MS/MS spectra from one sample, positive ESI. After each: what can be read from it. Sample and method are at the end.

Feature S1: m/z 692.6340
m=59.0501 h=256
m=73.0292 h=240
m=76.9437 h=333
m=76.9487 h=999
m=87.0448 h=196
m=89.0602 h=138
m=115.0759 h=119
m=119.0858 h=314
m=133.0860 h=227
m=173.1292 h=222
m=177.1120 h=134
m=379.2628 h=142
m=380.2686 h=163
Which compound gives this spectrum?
Tentative composition C47H82NO2+. Eluted at 2.3 min. Energy setting: 20.

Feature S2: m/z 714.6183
m=59.0502 h=170 C3H7O+
m=71.0592 h=999
m=76.9874 h=51
m=89.0605 h=133
m=117.0918 h=104 C6H13O2+
m=118.9440 h=54
m=133.0865 h=109
m=177.1111 h=58
m=200.1680 h=65
m=235.9774 h=59
m=283.2634 h=555 C18H35O2+
m=365.7284 h=54
m=413.3064 h=69
m=495.9416 h=60
m=499.7650 h=60
m=501.1116 h=54
Best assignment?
Tentative composition C47H81NNaO2+. Another ion of the same compound would help confirm this. Eluted at 2.4 min. Energy setting: 20.

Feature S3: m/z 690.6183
m=59.0501 h=999 C3H7O+
m=87.0449 h=266 C4H7O2+
m=89.0604 h=284
m=117.0913 h=488 C6H13O2+
m=133.0859 h=389
m=171.1382 h=234 C10H19O2+
m=175.1328 h=275
m=358.7978 h=192
m=378.2661 h=390
m=378.7971 h=159
m=414.9103 h=190
m=422.9478 h=169
What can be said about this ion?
Tentative composition C47H80NO2+. Eluted at 2.4 min. Energy setting: 20.
Ranked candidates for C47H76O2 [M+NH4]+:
- CCC=CCC=CCC=CCC=CCCCCCC(=O)OC1CCC2(C)C(=CCC3C2CCC2(C)C(C(C)CCC(C)C(C)C)CCC32)C1 19%
- SE 29:1/18:4, CCC=CCC=CCC=CCC=CCCCCC(=O)OC1CCC2(C)C(=CCC3C2CCC2(C)C(C(C)CCC(CC)C(C)C)CCC32)C1 8%
- other 73%

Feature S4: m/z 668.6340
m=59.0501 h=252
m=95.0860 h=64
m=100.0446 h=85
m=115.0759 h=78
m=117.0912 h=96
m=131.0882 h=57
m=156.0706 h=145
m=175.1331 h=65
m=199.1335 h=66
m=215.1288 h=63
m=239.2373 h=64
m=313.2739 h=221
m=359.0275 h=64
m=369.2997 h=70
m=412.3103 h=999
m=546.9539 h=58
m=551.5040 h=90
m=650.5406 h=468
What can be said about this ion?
Tentative composition C45H82NO2+. Much of the strong signal is not assigned to this ion. Eluted at 2.9 min. Energy setting: 20.

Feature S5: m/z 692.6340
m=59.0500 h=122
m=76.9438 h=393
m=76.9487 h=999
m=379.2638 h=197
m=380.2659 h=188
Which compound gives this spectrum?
Tentative composition C47H82NO2+. Eluted at 2.9 min. Energy setting: 20.

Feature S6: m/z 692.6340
m=57.0344 h=98 C3H5O+
m=59.0501 h=891 C3H7O+
m=71.0579 h=999
m=73.0294 h=228 C3H5O2+
m=87.0449 h=142 C4H7O2+
m=89.0605 h=197
m=102.0683 h=150
m=115.0760 h=127 C6H11O2+
m=117.0915 h=578 C6H13O2+
m=124.0810 h=187
m=133.0864 h=169
m=153.1022 h=101
m=175.1158 h=98
m=175.1331 h=318
m=177.1122 h=144
m=227.2009 h=135 C14H27O2+
m=233.1757 h=244
m=255.2321 h=238 C16H31O2+
What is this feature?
Tentative composition C47H82NO2+. This scan alone may not settle the call. Eluted at 3.6 min. Energy setting: 20.

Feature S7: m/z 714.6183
m=59.0501 h=999 C3H7O+
m=71.0552 h=587
m=71.0598 h=705
m=71.0623 h=238
m=87.0449 h=182 C4H7O2+
m=89.0604 h=159
m=99.0812 h=127 C6H11O+
m=101.0603 h=135 C5H9O2+
m=102.0681 h=145
m=115.0755 h=121 C6H11O2+
m=117.0913 h=606 C6H13O2+
m=133.0860 h=162
m=168.1073 h=141
m=175.1333 h=311
m=177.1125 h=181
m=227.1999 h=387 C14H27O2+
m=233.1750 h=150
m=255.2321 h=357 C16H31O2+
Which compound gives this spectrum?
Tentative composition C47H81NNaO2+. Another ion of the same compound would help confirm this. Eluted at 3.8 min. Energy setting: 20.

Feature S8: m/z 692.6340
m=57.0345 h=202 C3H5O+
m=59.0501 h=999 C3H7O+
m=60.0534 h=48
m=73.0293 h=126 C3H5O2+
m=87.0448 h=128 C4H7O2+
m=89.0603 h=50
m=99.0811 h=121 C6H11O+
m=101.0967 h=106 C6H13O+
m=108.0864 h=58
m=115.0758 h=211 C6H11O2+
m=117.0912 h=499 C6H13O2+
m=133.0863 h=85
m=157.1225 h=86
m=166.1279 h=70
m=175.1332 h=318
m=176.1367 h=53
m=233.1753 h=221
m=291.2168 h=94
Identity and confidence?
Tentative composition C47H82NO2+. Eluted at 5.0 min. Energy setting: 20.

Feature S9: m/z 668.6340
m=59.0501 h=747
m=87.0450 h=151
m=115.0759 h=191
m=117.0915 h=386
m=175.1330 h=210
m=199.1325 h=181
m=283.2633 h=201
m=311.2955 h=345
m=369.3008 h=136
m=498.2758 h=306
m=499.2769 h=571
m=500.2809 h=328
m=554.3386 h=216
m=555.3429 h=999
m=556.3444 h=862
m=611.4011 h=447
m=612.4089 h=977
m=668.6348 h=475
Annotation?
Tentative composition C45H82NO2+. Much of the strong signal is not assigned to this ion. Eluted at 6.9 min. Energy setting: 20.

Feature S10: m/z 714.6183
m=57.0345 h=121 C3H5O+
m=59.0501 h=491 C3H7O+
m=71.0564 h=156
m=71.0612 h=999
m=71.0641 h=205
m=101.0603 h=110 C5H9O2+
m=115.0761 h=84 C6H11O2+
m=117.0913 h=281 C6H13O2+
m=175.1324 h=115
m=213.1122 h=220
m=233.1756 h=139
m=337.2717 h=387
m=378.2770 h=112
m=441.3208 h=197
m=455.3357 h=79
m=469.3541 h=217
m=523.4728 h=244
m=679.5518 h=131
Best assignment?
Tentative composition C47H81NNaO2+. Another ion of the same compound would help confirm this. Eluted at 7.5 min. Energy setting: 20.

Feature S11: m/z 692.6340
m=59.0501 h=877 C3H7O+
m=71.0570 h=311
m=71.0618 h=999
m=71.0864 h=80 C5H11+
m=73.0292 h=311 C3H5O2+
m=74.0972 h=129
m=87.0448 h=184 C4H7O2+
m=89.0605 h=261
m=100.1126 h=933
m=115.0760 h=202 C6H11O2+
m=117.0914 h=405 C6H13O2+
m=133.0863 h=261
m=175.1330 h=180
m=184.0735 h=269
m=233.1750 h=208
m=277.2172 h=105 C18H29O2+
m=551.5033 h=112
m=577.5190 h=173
Which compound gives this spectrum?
Tentative composition C47H82NO2+. This scan alone may not settle the call. Eluted at 7.9 min. Energy setting: 20.

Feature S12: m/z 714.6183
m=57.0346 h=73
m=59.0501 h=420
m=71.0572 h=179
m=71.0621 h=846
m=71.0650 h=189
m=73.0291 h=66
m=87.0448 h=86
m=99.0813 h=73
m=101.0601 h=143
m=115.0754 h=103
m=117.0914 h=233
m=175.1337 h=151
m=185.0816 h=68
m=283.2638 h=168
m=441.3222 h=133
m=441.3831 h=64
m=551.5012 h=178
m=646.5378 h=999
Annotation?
Tentative composition C47H81NNaO2+. Another ion of the same compound would help confirm this. Much of the strong signal is not assigned to this ion. Eluted at 8.9 min. Energy setting: 20.

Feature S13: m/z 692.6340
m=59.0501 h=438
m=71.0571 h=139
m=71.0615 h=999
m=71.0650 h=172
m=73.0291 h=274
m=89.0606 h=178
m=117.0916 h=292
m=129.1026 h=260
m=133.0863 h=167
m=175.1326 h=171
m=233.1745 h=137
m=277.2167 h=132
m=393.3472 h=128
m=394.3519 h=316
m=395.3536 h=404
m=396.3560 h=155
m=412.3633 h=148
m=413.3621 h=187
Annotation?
Tentative composition C47H82NO2+. This scan alone may not settle the call. Much of the strong signal is not assigned to this ion. Eluted at 9.1 min. Energy setting: 20.

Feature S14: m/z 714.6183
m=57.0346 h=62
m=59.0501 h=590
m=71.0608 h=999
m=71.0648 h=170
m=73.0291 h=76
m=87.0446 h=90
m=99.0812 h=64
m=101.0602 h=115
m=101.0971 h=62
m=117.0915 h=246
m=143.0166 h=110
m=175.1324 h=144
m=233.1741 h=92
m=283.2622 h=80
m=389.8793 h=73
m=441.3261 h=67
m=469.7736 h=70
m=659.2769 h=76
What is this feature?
Tentative composition C47H81NNaO2+. Another ion of the same compound would help confirm this. Eluted at 9.8 min. Energy setting: 20.

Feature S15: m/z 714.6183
m=57.0344 h=283 C3H5O+
m=59.0501 h=788 C3H7O+
m=66.9322 h=94
m=71.0600 h=999
m=71.0644 h=702
m=71.0668 h=290
m=97.9705 h=96
m=101.0601 h=153 C5H9O2+
m=101.0972 h=108 C6H13O+
m=115.0756 h=168 C6H11O2+
m=117.0914 h=336 C6H13O2+
m=157.1222 h=115
m=173.1169 h=94
m=175.1333 h=161
m=415.6794 h=100
m=508.0143 h=107
m=551.5040 h=127
m=646.5488 h=196 C42H73NNaO2+ loss of C5H8
Annotation?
Tentative composition C47H81NNaO2+. Another ion of the same compound would help confirm this. Eluted at 10.3 min. Energy setting: 20.

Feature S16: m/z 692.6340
m=57.0343 h=142 C3H5O+
m=59.0501 h=815 C3H7O+
m=60.0565 h=407
m=71.0590 h=492
m=71.0637 h=999
m=73.0292 h=326 C3H5O2+
m=87.0446 h=303 C4H7O2+
m=89.0603 h=128
m=115.0757 h=147 C6H11O2+
m=117.0913 h=383 C6H13O2+
m=131.0885 h=113
m=133.0859 h=277
m=175.1329 h=281
m=205.1073 h=123
m=264.2680 h=164 C18H34N+
m=277.2177 h=141 C18H29O2+
m=420.8227 h=121
m=657.5817 h=123
Identity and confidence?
Tentative composition C47H82NO2+. This scan alone may not settle the call. Eluted at 10.5 min. Energy setting: 20.

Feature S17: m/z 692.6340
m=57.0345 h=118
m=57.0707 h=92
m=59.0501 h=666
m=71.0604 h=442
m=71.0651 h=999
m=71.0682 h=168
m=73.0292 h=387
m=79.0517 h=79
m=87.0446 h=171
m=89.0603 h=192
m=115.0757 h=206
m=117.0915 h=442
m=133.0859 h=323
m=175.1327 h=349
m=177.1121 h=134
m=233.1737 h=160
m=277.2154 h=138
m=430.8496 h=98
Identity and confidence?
Tentative composition C47H82NO2+. This scan alone may not settle the call. Eluted at 11.9 min. Energy setting: 20.

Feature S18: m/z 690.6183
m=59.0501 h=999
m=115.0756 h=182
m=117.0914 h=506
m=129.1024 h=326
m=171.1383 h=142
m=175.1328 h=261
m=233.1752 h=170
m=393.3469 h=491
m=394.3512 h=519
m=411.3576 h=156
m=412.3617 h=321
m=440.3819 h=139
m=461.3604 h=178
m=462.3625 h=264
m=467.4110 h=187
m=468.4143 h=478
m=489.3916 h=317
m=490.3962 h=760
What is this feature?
Tentative composition C47H80NO2+. Eluted at 12.1 min. Energy setting: 20.

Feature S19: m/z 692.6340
m=57.0345 h=78 C3H5O+
m=57.0708 h=76 C4H9+
m=59.0500 h=556 C3H7O+
m=59.0613 h=88
m=71.0645 h=999
m=71.0675 h=189
m=73.0293 h=268 C3H5O2+
m=87.0446 h=94 C4H7O2+
m=89.0604 h=163
m=101.0963 h=60 C6H13O+
m=115.0758 h=162 C6H11O2+
m=117.0912 h=437 C6H13O2+
m=133.0862 h=203
m=175.1324 h=132
m=177.1125 h=89
m=233.1743 h=98
m=277.2155 h=88 C18H29O2+
m=352.0001 h=60
Annotation?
Tentative composition C47H82NO2+. This scan alone may not settle the call. Eluted at 12.5 min. Energy setting: 20.

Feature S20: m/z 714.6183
m=59.0500 h=58 C3H7O+
m=71.0623 h=72
m=71.0668 h=65
m=95.0863 h=35
m=183.1745 h=70 C12H23O+
m=184.1780 h=53
m=439.3786 h=245
m=440.3819 h=753 C28H51NNaO+
m=441.3849 h=686
m=467.4103 h=131
m=468.4132 h=493 C30H55NNaO+
m=469.4163 h=539
m=495.4406 h=204
m=496.4446 h=720 C32H59NNaO+
m=497.4476 h=999
m=523.4734 h=73
m=524.4761 h=225 C34H63NNaO+
m=525.4791 h=417
Best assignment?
Tentative composition C47H81NNaO2+. Another ion of the same compound would help confirm this. Eluted at 14.1 min. Energy setting: 20.

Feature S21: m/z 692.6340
m=57.0346 h=106 C3H5O+
m=59.0501 h=540 C3H7O+
m=71.0650 h=999
m=71.0682 h=145
m=73.0293 h=202 C3H5O2+
m=87.0449 h=178 C4H7O2+
m=89.0606 h=167
m=115.0756 h=162 C6H11O2+
m=117.0912 h=286 C6H13O2+
m=131.0704 h=65
m=133.0858 h=106
m=165.0914 h=70 C10H13O2+
m=175.1329 h=145
m=177.1123 h=159
m=233.1754 h=125
m=277.2186 h=72 C18H29O2+
m=531.7802 h=68
m=595.3029 h=70
Best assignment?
Tentative composition C47H82NO2+. This scan alone may not settle the call. Eluted at 14.8 min. Energy setting: 20.

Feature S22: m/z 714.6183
m=59.0501 h=481 C3H7O+
m=71.0653 h=999
m=85.1112 h=51
m=101.0602 h=119 C5H9O2+
m=115.0764 h=76 C6H11O2+
m=117.0914 h=345 C6H13O2+
m=175.1330 h=201
m=214.2188 h=61
m=221.9506 h=56
m=233.1754 h=136
m=283.2639 h=60 C18H35O2+
m=404.0714 h=66
m=408.3596 h=58
m=412.3486 h=105
m=440.3835 h=89 C28H51NNaO+
m=441.3844 h=79
Identity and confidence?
Tentative composition C47H81NNaO2+. Another ion of the same compound would help confirm this. Eluted at 15.2 min. Energy setting: 20.

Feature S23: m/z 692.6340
m=57.0343 h=119 C3H5O+
m=59.0500 h=612 C3H7O+
m=71.0616 h=169
m=71.0664 h=999
m=73.0293 h=260 C3H5O2+
m=87.0447 h=205 C4H7O2+
m=89.0605 h=163
m=101.0964 h=70 C6H13O+
m=115.0757 h=129 C6H11O2+
m=117.0915 h=322 C6H13O2+
m=133.0861 h=175
m=175.1330 h=155
m=177.1112 h=93
m=205.1077 h=99
m=277.2173 h=122 C18H29O2+
m=476.7914 h=69
m=490.4672 h=68
m=679.8547 h=69
Best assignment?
Tentative composition C47H82NO2+. This scan alone may not settle the call. Eluted at 15.6 min. Energy setting: 20.

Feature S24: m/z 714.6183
m=57.0344 h=40 C3H5O+
m=59.0502 h=239 C3H7O+
m=59.0613 h=94
m=60.0566 h=999
m=60.0817 h=274 C3H10N+
m=71.0617 h=123
m=71.0666 h=519
m=89.0602 h=43
m=101.0601 h=66 C5H9O2+
m=101.0967 h=60 C6H13O+
m=115.0756 h=52 C6H11O2+
m=117.0916 h=166 C6H13O2+
m=175.1330 h=86
m=233.1753 h=55
m=283.2627 h=59 C18H35O2+
m=441.3226 h=57
m=441.3825 h=63
m=551.5038 h=50
What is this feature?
Tentative composition C47H81NNaO2+. Another ion of the same compound would help confirm this. Eluted at 15.8 min. Energy setting: 20.

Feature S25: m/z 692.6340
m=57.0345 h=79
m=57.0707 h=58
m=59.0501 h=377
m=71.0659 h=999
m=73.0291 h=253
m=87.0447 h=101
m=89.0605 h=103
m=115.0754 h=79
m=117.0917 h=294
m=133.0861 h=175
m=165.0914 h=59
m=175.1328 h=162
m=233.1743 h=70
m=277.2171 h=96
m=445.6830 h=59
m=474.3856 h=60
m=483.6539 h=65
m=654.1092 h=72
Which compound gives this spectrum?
Tentative composition C47H82NO2+. This scan alone may not settle the call. Much of the strong signal is not assigned to this ion. Eluted at 16.8 min. Energy setting: 20.

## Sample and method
Species: Homo sapiens
Acquired on: Thermo Q Exactive Plus Orbitrap
Sample metadata: material: adipose tissue; clinical group: obese; depot location: Visceral
Study: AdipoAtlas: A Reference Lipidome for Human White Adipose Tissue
